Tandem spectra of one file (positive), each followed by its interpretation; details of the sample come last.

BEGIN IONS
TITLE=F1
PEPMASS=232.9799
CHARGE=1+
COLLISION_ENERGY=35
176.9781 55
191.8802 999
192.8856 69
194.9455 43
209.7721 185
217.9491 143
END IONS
Likely inorganic or metal-containing ion. A better scan would help confirm this. RT 6.4 min.

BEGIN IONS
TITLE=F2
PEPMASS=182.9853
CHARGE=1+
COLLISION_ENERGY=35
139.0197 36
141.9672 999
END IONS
Likely inorganic or metal-containing ion. A better scan would help confirm this. RT 6.1 min.

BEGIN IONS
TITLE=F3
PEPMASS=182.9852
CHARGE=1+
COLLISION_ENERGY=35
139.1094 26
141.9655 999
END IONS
Likely inorganic or metal-containing ion. RT 6.6 min.

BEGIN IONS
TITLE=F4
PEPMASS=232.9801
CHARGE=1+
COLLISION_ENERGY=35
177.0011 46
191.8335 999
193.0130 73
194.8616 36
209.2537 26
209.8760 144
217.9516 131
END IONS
Likely inorganic or metal-containing ion. RT 6.7 min.

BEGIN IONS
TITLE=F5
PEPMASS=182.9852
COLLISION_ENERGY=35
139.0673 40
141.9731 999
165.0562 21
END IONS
Likely inorganic or metal-containing ion. RT 6.1 min.

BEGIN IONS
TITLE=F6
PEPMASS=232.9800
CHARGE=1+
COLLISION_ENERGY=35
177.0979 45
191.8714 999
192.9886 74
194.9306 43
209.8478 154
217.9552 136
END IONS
Likely inorganic or metal-containing ion. RT 6.6 min.

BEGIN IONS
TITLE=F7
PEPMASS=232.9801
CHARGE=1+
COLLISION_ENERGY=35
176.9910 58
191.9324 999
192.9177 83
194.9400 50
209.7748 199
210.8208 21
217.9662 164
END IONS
Likely inorganic or metal-containing ion. RT 6.8 min.

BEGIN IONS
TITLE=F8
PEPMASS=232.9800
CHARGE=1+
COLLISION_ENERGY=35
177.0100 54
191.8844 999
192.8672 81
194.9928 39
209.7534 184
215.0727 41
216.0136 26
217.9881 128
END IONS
Likely inorganic or metal-containing ion. A better scan would help confirm this. RT 6.1 min.

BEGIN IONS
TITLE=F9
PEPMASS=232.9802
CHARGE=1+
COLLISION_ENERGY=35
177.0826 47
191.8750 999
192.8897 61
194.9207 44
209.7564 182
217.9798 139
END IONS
Likely inorganic or metal-containing ion. A better scan would help confirm this. RT 6.3 min.

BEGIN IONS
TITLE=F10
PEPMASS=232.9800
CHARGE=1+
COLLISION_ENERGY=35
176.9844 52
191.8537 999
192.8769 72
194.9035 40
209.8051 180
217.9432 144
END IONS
Likely inorganic or metal-containing ion. A better scan would help confirm this. RT 6.7 min.

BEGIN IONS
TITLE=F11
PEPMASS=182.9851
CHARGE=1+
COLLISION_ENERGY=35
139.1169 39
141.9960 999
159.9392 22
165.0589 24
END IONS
Likely inorganic or metal-containing ion. A better scan would help confirm this. RT 6.1 min.

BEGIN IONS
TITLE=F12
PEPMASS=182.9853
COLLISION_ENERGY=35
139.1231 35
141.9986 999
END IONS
Likely inorganic or metal-containing ion. A better scan would help confirm this. RT 6.0 min.

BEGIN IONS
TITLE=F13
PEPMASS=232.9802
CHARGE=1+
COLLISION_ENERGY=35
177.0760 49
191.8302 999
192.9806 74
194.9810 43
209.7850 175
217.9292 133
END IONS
Likely inorganic or metal-containing ion. RT 6.7 min.

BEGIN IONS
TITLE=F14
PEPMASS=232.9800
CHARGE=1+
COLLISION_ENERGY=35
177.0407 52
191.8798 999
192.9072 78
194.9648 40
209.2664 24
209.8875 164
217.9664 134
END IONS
Likely inorganic or metal-containing ion. A better scan would help confirm this. RT 6.2 min.

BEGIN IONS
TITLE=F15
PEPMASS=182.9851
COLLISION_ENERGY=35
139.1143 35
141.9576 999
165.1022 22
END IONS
Likely inorganic or metal-containing ion. RT 6.4 min.

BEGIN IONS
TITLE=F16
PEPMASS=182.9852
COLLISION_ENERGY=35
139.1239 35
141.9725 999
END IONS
Likely inorganic or metal-containing ion. RT 6.8 min.

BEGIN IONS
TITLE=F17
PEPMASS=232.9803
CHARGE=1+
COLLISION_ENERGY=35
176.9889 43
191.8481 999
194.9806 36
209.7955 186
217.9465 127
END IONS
Likely inorganic or metal-containing ion. A better scan would help confirm this. RT 6.5 min.

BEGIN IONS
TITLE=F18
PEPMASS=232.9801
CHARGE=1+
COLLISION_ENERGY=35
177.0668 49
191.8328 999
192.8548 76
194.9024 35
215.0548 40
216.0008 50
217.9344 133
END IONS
Likely inorganic or metal-containing ion. RT 6.0 min.

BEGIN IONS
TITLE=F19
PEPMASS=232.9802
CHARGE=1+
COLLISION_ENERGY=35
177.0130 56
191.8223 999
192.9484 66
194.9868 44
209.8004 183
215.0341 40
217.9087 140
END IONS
Likely inorganic or metal-containing ion. RT 6.1 min.

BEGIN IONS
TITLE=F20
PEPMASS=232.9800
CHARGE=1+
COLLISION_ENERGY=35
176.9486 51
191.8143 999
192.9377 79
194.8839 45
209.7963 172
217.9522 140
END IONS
Likely inorganic or metal-containing ion. A better scan would help confirm this. RT 6.8 min.

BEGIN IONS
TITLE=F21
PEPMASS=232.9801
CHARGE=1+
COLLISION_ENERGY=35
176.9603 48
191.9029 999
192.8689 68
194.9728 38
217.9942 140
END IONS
Likely inorganic or metal-containing ion. RT 6.3 min.

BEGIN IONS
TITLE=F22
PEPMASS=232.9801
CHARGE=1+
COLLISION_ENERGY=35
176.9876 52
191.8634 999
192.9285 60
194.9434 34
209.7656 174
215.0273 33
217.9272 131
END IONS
Likely inorganic or metal-containing ion. RT 6.2 min.

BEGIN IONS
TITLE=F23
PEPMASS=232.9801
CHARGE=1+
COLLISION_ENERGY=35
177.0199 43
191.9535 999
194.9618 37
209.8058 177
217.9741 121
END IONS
Likely inorganic or metal-containing ion. RT 6.5 min.

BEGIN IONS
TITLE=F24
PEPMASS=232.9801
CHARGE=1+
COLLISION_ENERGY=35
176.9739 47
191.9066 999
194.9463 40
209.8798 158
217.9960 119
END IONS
Likely inorganic or metal-containing ion. A better scan would help confirm this. RT 6.6 min.

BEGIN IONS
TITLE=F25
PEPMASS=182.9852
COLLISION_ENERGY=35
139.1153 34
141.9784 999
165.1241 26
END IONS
Likely inorganic or metal-containing ion. A better scan would help confirm this. RT 6.2 min.

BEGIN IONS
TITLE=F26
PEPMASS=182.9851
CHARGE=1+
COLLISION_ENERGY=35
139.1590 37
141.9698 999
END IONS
Likely inorganic or metal-containing ion. RT 6.2 min.

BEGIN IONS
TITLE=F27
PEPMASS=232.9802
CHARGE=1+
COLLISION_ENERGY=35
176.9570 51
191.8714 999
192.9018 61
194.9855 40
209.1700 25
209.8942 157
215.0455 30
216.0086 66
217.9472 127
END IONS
Likely inorganic or metal-containing ion. A better scan would help confirm this. RT 6.0 min.

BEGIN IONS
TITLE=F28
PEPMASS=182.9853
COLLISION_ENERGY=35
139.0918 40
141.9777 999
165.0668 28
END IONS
Likely inorganic or metal-containing ion. RT 6.3 min.

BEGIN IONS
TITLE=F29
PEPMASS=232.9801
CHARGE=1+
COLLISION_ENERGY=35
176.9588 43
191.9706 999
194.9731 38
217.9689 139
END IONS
Likely inorganic or metal-containing ion. RT 6.4 min.

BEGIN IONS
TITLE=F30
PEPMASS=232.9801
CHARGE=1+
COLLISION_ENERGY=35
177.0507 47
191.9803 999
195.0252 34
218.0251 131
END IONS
Likely inorganic or metal-containing ion. A better scan would help confirm this. RT 6.5 min.

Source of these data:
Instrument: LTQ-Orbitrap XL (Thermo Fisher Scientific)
Run details: blank or medium control
Dataset: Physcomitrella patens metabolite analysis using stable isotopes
